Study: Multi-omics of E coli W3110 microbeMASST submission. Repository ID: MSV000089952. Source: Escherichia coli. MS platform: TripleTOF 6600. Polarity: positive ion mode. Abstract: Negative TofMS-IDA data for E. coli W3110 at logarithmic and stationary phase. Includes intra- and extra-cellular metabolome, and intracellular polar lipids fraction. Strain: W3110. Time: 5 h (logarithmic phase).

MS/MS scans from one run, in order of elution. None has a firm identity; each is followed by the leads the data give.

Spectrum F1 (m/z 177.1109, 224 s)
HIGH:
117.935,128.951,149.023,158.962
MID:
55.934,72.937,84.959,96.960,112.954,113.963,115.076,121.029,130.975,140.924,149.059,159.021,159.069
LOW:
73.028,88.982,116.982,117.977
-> Tentative composition C8H17O4+. Possibly formed in the source. Much of the strong signal is not assigned to this ion.

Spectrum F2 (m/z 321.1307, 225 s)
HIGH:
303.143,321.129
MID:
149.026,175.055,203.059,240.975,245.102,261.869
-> The ion is C12H26KO7+. Another ion of the same compound would help confirm this.

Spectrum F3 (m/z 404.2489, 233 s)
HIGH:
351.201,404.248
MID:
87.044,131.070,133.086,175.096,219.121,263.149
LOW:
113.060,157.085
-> Small ions: 87.044 C4H7O2+. No confident formula. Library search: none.

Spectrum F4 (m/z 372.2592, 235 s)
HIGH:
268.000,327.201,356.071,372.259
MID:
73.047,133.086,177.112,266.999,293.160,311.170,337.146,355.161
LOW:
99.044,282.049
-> Precursor loses C2H7N to 327.201. Small ions: 133.086 C6H13O3+. No confident formula. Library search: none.

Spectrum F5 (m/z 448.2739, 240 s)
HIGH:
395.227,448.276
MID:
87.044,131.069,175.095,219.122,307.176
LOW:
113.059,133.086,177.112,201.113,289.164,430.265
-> Small ions: 133.086 C6H13O3+, 87.044 C4H7O2+. No confident formula. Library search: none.

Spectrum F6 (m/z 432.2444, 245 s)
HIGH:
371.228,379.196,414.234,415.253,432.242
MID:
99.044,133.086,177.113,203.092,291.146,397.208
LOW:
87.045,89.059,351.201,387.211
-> Precursor loses H2O to 414.234. Small ions: 99.044 C5H7O2+. No confident formula. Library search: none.

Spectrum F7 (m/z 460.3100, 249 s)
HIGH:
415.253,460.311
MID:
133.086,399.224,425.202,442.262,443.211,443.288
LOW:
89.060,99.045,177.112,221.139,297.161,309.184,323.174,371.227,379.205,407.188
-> Precursor loses C2H7N to 415.253. Small ions: 89.060 C4H9O2+. No confident formula. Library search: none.

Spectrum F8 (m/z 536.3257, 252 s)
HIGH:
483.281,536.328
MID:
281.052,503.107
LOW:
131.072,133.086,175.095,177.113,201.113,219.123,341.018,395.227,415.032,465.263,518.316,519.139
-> Small ions: 133.086 C6H13O3+. Formula candidates: C26H50NO8S+ (score 0.18, explains 70%). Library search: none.

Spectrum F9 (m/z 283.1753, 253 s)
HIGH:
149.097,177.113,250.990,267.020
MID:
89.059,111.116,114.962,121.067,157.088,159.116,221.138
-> Tentative composition C12H27O7+.

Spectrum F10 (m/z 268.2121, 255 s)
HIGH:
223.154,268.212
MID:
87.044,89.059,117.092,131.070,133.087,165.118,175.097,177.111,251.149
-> Likely formula C12H26O5 ([M+NH4]+, ion C12H30NO5+).
Peaks:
  268.212 = C12H30NO5+ precursor
  223.154 = C10H23O5+ (C2H7N lost)
  131.070 = C6H11O3+
  117.092 = C6H13O2+
  89.059 = C4H9O2+
  87.044 = C4H7O2+
Possible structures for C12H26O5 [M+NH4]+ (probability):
  3,6,9,12,15-Pentaoxaheptadecane, CCOCCOCCOCCOCCOCC 10%
  other 90%

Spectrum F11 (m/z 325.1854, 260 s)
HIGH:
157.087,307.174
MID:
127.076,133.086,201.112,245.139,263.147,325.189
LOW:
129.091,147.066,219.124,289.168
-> Precursor loses H2O to 307.174. Formula candidates: C14H29O8+ (score 0.81, explains 61%); C13H26N4NaO4+ (score 0.10, explains 86%). If right, neutral C14H28O8, [M+H]+. Under C14H29O8+: fragment formulas: 307.174 C14H27O7+, 263.147 C12H23O6+, 245.139 C12H21O5+, 133.086 C6H13O3+, 129.091 C7H13O2+, 127.076 C7H11O2+. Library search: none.

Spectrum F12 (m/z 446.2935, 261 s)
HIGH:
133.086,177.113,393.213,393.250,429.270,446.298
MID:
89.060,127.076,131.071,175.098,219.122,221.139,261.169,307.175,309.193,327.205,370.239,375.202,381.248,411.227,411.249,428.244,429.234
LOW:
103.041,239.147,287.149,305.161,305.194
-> Small ions: 133.086 C6H13O3+, 127.076 C7H11O2+, 89.060 C4H9O2+. Commonly read as 133.086 (polyethylene glycol unit), 89.060 (polyethylene glycol unit), though other structures fit. No confident formula. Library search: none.

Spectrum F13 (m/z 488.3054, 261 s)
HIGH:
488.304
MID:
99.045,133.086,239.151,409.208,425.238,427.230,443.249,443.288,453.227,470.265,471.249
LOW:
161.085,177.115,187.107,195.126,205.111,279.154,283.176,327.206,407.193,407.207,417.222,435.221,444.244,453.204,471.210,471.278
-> Precursor loses NH3 to 471.278, C2H7N to 443.249. Small ions: 133.086 C6H13O3+. Commonly read as 133.086 (polyethylene glycol unit), though other structures fit. No confident formula. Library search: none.

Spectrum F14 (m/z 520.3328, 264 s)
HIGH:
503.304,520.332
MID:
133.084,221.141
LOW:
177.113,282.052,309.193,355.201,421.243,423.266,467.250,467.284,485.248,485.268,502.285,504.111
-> Likely undecaethylene glycol, OCCOCCOCCOCCOCCOCCOCCOCCOCCOCCOCCO (C22H46O12, [M+NH4]+). This scan alone may not settle the call.
Peaks:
  520.332 = C22H50NO12+ precursor
  503.304 = C22H47O12+ (NH3 lost)
  467.284 = C22H43O10+ (2 H2O + NH3 lost)
  421.243 = C20H37O9+ (C2H13NO3 lost)
  221.141 = C13H19NO2+•
  133.084 = C6H13O3+
Possible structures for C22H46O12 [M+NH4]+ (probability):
  undecaethylene glycol, OCCOCCOCCOCCOCCOCCOCCOCCOCCOCCOCCO 80%
  other 20%

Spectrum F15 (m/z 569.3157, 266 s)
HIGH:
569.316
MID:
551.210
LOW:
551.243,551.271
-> Tentative composition C24H50NaO13+. Another ion of the same compound would help confirm this.

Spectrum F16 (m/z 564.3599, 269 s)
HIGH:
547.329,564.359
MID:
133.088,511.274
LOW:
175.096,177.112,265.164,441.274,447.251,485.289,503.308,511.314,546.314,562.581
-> Likely dodecaethylene glycol, OCCOCCOCCOCCOCCOCCOCCOCCOCCOCCOCCOCCO (C24H50O13, [M+NH4]+). This scan alone may not settle the call.
Peaks:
  564.359 = C24H54NO13+ precursor
  547.329 = C24H51O13+ (NH3 lost)
  503.308 = C22H47O12+ (C2H7NO lost)
  265.164 = C12H25O6+
  177.112 = C8H17O4+
  175.096 = C8H15O4+
Possible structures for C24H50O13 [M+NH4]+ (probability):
  dodecaethylene glycol, OCCOCCOCCOCCOCCOCCOCCOCCOCCOCCOCCOCCO 72%
  other 28%

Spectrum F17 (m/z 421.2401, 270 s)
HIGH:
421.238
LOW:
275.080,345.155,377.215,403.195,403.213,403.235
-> Tentative composition C18H38NaO9+. Another ion of the same compound would help confirm this.

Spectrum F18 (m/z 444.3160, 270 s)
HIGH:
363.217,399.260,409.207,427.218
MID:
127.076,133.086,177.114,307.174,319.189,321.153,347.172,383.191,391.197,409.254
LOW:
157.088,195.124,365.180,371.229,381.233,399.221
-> Small ions: 133.086 C6H13O3+, 127.076 C7H11O2+. No confident formula. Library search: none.

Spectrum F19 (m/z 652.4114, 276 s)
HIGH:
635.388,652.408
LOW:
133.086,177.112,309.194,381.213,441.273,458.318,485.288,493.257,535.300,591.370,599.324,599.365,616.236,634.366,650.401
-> Tentative composition C28H62NO15+. This spectrum alone may not be enough to confirm it.
